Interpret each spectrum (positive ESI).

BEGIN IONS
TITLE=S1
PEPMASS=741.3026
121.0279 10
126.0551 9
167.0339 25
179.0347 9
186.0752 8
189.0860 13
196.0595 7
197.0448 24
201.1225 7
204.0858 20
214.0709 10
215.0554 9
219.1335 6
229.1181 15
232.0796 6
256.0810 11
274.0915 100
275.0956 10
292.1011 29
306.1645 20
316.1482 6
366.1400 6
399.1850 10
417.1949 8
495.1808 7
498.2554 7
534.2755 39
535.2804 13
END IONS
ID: Small ions: 126.0551 C6H8NO2+. Tentative formulas, best first: C29H49N4O18+, score 0.17. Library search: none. It comes off at 94 s.

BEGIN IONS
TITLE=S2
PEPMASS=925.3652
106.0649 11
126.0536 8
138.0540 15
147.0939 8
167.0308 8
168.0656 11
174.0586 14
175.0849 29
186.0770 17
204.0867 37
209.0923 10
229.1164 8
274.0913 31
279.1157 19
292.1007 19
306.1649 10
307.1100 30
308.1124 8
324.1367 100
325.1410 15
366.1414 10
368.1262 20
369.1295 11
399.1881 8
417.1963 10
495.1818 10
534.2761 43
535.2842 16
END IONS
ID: Small ions: 168.0656 C8H10NO3+, 106.0649 C7H8N+. No formula scored well. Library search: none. It comes off at 95 s.

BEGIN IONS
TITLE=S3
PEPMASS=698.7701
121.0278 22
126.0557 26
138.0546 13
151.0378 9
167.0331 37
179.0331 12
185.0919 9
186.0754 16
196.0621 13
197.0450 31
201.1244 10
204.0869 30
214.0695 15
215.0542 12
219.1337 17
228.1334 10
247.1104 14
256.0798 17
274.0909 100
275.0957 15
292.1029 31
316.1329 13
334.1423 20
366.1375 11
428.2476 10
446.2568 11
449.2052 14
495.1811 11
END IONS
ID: No formula scored well. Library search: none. It comes off at 98 s.

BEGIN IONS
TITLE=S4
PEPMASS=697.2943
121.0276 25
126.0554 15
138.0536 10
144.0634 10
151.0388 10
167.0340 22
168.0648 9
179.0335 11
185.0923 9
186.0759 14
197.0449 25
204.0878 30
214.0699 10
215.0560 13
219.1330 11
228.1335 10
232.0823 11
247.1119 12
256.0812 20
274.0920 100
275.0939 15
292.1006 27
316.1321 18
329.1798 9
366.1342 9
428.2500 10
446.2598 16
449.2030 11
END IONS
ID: Small ions: 126.0554 C6H8NO2+. No formula scored well. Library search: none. It comes off at 99 s.

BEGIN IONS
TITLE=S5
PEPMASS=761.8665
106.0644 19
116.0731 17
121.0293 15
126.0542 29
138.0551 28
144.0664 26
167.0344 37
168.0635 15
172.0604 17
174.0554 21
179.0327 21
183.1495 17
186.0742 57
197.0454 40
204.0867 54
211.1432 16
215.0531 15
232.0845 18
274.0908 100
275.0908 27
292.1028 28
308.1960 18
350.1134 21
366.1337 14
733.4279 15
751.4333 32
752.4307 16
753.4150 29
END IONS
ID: Small ions: 138.0551 C7H8NO2+, 106.0644 C7H8N+. No formula scored well. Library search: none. It comes off at 109 s.

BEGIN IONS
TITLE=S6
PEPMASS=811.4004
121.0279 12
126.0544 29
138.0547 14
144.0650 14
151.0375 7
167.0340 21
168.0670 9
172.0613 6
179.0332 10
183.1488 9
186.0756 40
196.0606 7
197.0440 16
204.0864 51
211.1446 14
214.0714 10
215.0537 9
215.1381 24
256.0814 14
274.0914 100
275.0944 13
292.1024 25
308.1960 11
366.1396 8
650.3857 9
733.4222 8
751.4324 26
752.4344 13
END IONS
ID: Small ions: 144.0650 C6H10NO3+, 138.0547 C7H8NO2+. No formula scored well. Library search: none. It comes off at 111 s.

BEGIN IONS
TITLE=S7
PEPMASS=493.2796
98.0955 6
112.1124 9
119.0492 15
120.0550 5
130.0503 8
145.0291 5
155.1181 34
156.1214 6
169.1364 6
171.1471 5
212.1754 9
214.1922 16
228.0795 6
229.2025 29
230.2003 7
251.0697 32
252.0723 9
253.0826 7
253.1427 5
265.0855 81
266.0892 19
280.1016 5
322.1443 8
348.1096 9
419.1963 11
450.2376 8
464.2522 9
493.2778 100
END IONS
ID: Tentatively O=C1C2c3cc(ccc3OC2c2ccc(O)cc2)C2CC(O)=NCCCN1CCCCNCCCN2 or a related isomer (C28H36N4O4, [M+H]+). Confidence 0.51. It comes off at 115 s.
Structure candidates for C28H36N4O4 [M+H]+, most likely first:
- O=C1C2c3cc(ccc3OC2c2ccc(O)cc2)C2CC(O)=NCCCN1CCCCNCCCN2, p=35%
- O=C1CC2NCCCNCCCCN(CCCN1)C(=O)C=Cc1ccc(O)c(c1)Oc1ccc2cc1, p=12%
- O=C1CC2NCCCNCCCCN(CCCN1)C(=O)C1c3c(cccc32)OC1c1ccc(O)cc1, p=11%
- O=C1CC2NCCCCNCCCN(CCCN1)C(=O)C1c3cc2ccc3OC1c1ccc(O)cc1, p=6%
- something else, p=36%
Fragment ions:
- 98.0955 C6H12N+
- 112.1124 C7H14N+
- 119.0492 C8H7O+
- 130.0503 C5H8NO3+
- 145.0291 C9H5O2+
- 155.1181 C8H15N2O+
- 212.1754 C11H22N3O+
- 228.0795 C17H10N+
- 229.2025 C11H25N4O+
- 251.0697 C16H11O3+
- 253.1427 C14H21O4+
- 265.0855 C17H13O3+
- 322.1443 C20H20NO3+
- 348.1096 C20H16N2O4+•
- 419.1963 C25H27N2O4+ (C3H10N2 lost)
- 450.2376 C26H32N3O4+ (C2H5N lost)
- 464.2522 C27H34N3O4+ (CH3N lost)
- 493.2778 C28H37N4O4+ (precursor)

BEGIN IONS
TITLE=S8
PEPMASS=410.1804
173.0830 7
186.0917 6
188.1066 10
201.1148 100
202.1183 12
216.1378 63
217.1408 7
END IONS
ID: Ion formula probably C20H28NO8+. This scan alone may not settle the call. Confidence 0.71. It comes off at 120 s.
Fragment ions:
- 186.0917 C12H12NO+
- 188.1066 C12H14NO+
- 201.1148 C13H15NO+•
- 216.1378 C14H18NO+

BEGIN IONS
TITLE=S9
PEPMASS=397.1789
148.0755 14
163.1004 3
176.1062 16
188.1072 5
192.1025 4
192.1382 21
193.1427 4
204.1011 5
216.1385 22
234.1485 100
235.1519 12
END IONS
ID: Ion formula probably C19H29N2O5S+. Confidence 0.56. It comes off at 120 s.
Fragment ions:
- 148.0755 C9H10NO+
- 176.1062 C11H14NO+
- 188.1072 C12H14NO+
- 192.1025 C11H14NO2+
- 192.1382 C12H18NO+
- 204.1011 C12H14NO2+
- 216.1385 C14H18NO+
- 234.1485 C14H20NO2+

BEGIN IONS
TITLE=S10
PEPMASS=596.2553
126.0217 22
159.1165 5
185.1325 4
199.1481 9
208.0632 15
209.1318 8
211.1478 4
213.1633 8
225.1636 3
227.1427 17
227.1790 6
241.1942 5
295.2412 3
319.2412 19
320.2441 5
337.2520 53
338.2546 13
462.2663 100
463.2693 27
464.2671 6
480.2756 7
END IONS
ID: Tentatively 3-Sulfocholyltaurine, CC(CCC(=O)NCCS(=O)(=O)O)C1CCC2C3C(O)CC4CC(OS(=O)(=O)O)CCC4(C)C3CC(O)C12C or a related isomer (C26H45NO10S2, [M+H]+). Confidence 0.53. It comes off at 124 s.
Structure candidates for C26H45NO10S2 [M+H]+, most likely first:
- 3-Sulfocholyltaurine, CC(CCC(=O)NCCS(=O)(=O)O)C1CCC2C3C(O)CC4CC(OS(=O)(=O)O)CCC4(C)C3CC(O)C12C, p=40%
- CC(CCC(=O)NCCS(=O)(=O)O)C1CCC2C3C(OS(=O)(=O)O)CC4CC(O)CCC4(C)C3CC(O)C12C, p=13%
- CC(CCC(=O)NCCS(=O)(=O)O)C1CCC2C3C(OS(=O)(=O)O)C(O)C4CC(O)CCC4(C)C3CCC12C, p=6%
- something else, p=41%
Fragment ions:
- 126.0217 C2H8NO3S+
- 159.1165 C12H15+
- 185.1325 C14H17+
- 199.1481 C15H19+
- 208.0632 C7H14NO4S+
- 209.1318 C16H17+
- 213.1633 C16H21+
- 227.1427 C16H19O+
- 227.1790 C17H23+
- 241.1942 C18H25+
- 319.2412 C24H31+
- 337.2520 C24H33O+
- 464.2671 C22H42NO7S+

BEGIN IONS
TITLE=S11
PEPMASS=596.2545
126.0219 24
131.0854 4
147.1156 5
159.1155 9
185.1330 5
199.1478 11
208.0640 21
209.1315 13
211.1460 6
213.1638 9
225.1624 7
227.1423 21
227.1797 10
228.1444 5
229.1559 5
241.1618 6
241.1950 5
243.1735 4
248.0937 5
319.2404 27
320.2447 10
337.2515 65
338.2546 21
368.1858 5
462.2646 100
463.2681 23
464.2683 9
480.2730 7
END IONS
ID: Tentatively 3-Sulfocholyltaurine, CC(CCC(=O)NCCS(=O)(=O)O)C1CCC2C3C(O)CC4CC(OS(=O)(=O)O)CCC4(C)C3CC(O)C12C or a related isomer (C26H45NO10S2, [M+H]+). Confidence 0.53. It comes off at 126 s.
Structure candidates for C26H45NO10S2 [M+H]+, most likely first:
- 3-Sulfocholyltaurine, CC(CCC(=O)NCCS(=O)(=O)O)C1CCC2C3C(O)CC4CC(OS(=O)(=O)O)CCC4(C)C3CC(O)C12C, p=40%
- CC(CCC(=O)NCCS(=O)(=O)O)C1CCC2C3C(OS(=O)(=O)O)CC4CC(O)CCC4(C)C3CC(O)C12C, p=13%
- CC(CCC(=O)NCCS(=O)(=O)O)C1CCC2C3C(OS(=O)(=O)O)C(O)C4CC(O)CCC4(C)C3CCC12C, p=6%
- something else, p=41%
Fragment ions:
- 126.0219 C2H8NO3S+
- 131.0854 C10H11+
- 185.1330 C14H17+
- 199.1478 C15H19+
- 208.0640 C7H14NO4S+
- 209.1315 C16H17+
- 213.1638 C16H21+
- 225.1624 C17H21+
- 227.1423 C16H19O+
- 227.1797 C17H23+
- 241.1618 C14H25OS+
- 241.1950 C18H25+
- 243.1735 C17H23O+
- 248.0937 C10H18NO4S+
- 319.2404 C24H31+
- 337.2515 C24H33O+

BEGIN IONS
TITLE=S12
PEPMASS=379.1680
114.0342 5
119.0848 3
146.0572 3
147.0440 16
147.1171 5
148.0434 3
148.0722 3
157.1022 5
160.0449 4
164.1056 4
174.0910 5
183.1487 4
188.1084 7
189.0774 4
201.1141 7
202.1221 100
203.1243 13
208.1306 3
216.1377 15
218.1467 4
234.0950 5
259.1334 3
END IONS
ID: Ion formula probably C19H27N2O4S+. Confidence 0.55. It comes off at 131 s.
Fragment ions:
- 147.0440 C9H7O2+
- 147.1171 C11H15+
- 174.0910 C11H12NO+
- 202.1221 C13H16NO+
- 216.1377 C14H18NO+
- 234.0950 C13H16NOS+

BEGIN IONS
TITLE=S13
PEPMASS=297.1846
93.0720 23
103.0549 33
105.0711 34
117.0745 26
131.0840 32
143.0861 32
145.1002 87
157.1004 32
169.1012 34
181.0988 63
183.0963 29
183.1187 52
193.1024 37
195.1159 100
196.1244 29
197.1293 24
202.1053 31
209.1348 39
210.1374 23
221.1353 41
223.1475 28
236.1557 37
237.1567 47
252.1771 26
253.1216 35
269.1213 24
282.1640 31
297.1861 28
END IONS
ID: Composition C20H25O2+; not identified further. It comes off at 133 s.

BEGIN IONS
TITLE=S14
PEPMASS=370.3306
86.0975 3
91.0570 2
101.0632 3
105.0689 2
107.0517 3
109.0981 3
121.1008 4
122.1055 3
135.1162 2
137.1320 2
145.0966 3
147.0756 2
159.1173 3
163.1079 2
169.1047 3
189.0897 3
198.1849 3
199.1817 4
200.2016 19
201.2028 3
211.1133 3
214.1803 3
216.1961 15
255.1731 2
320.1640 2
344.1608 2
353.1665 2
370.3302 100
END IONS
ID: Ion formula probably C22H44NO3+. It comes off at 137 s.

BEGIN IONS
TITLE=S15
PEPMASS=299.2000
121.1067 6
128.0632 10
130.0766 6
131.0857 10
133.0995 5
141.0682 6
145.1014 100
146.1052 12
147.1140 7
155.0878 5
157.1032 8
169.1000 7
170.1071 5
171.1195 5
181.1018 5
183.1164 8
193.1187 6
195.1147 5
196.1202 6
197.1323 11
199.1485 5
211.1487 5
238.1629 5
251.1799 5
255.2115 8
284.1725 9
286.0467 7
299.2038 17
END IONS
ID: Composition C20H27O2+; not identified further. This scan alone may not settle the call. Confidence 0.95. It comes off at 144 s.
Fragment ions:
- 131.0857 C10H11+
- 145.1014 C11H13+
- 169.1000 C13H13+
- 181.1018 C14H13+
- 183.1164 C14H15+
- 197.1323 C15H17+
- 199.1485 C15H19+
- 211.1487 C16H19+ (C4H8O2 lost)
- 251.1799 C19H23+ (CH4O2 lost)
- 255.2115 C19H27+ (CO2 lost)

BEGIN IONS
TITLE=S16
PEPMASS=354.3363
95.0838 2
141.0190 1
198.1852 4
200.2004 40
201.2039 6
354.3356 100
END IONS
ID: Likely formula C22H43NO2 ([M+H]+, ion C22H44NO2+). This scan alone may not settle the call. Confidence 0.79. It comes off at 148 s.
Fragment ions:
- 198.1852 C12H24NO+
- 200.2004 C12H26NO+
- 354.3356 C22H44NO2+ (precursor)

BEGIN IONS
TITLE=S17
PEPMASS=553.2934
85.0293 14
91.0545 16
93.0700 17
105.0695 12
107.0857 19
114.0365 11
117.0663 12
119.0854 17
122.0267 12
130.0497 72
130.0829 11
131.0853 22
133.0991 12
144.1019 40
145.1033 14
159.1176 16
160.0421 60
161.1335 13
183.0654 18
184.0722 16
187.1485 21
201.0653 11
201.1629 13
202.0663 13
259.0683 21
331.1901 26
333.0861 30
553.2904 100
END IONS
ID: Small ions: 144.1019 C7H14NO2+, 131.0853 C10H11+, 130.0497 C5H8NO3+, 119.0854 C9H11+, 107.0857 C8H11+, 105.0695 C8H9+, 93.0700 C7H9+, 91.0545 C7H7+. No formula scored well. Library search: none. It comes off at 150 s.

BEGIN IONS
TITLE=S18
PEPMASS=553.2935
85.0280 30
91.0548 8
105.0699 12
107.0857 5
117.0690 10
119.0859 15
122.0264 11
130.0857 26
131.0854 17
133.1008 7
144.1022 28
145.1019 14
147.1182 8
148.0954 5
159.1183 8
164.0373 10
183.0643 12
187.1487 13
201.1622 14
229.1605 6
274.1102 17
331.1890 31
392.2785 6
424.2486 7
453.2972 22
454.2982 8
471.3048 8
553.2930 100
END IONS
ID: Small ions: 144.1022 C7H14NO2+, 133.1008 C10H13+, 131.0854 C10H11+, 119.0859 C9H11+, 117.0690 C9H9+, 107.0857 C8H11+, 105.0699 C8H9+, 91.0548 C7H7+, 85.0280 C4H5O2+. No formula scored well. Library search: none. It comes off at 153 s.

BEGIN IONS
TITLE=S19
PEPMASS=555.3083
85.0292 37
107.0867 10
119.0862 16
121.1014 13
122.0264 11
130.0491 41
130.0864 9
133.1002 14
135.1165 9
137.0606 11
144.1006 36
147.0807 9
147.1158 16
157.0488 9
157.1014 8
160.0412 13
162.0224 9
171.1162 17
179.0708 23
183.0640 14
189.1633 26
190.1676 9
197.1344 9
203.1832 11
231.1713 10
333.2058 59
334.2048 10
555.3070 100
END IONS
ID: Ion formula probably C28H47N2O7S+. This scan alone may not settle the call. Confidence 0.78. It comes off at 158 s.
Fragment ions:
- 85.0292 C4H5O2+
- 119.0862 C9H11+
- 121.1014 C9H13+
- 122.0264 C3H8NO2S+
- 130.0491 C5H8NO3+
- 130.0864 C6H12NO2+
- 133.1002 C10H13+
- 135.1165 C10H15+
- 147.0807 C10H11O+
- 147.1158 C11H15+
- 157.0488 C7H9O4+
- 157.1014 C12H13+
- 162.0224 C5H8NO3S+
- 171.1162 C13H15+
- 179.0708 C10H11O3+
- 183.0640 C9H11O4+
- 189.1633 C14H21+
- 203.1832 C12H27S+
- 333.2058 C20H29O4+
- 334.2048 C16H32NO4S+
- 555.3070 C28H47N2O7S+ (precursor)

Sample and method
Organism: Mus musculus
MS platform: impact
Study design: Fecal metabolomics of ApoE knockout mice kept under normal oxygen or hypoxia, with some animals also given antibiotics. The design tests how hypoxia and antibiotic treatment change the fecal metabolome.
Material: feces
Genotype: ApoE knockout
Project: ApoE-Knockout Mice Hypoxia Antibiotics
Tags: Fecal, Mouse, Hypoxia
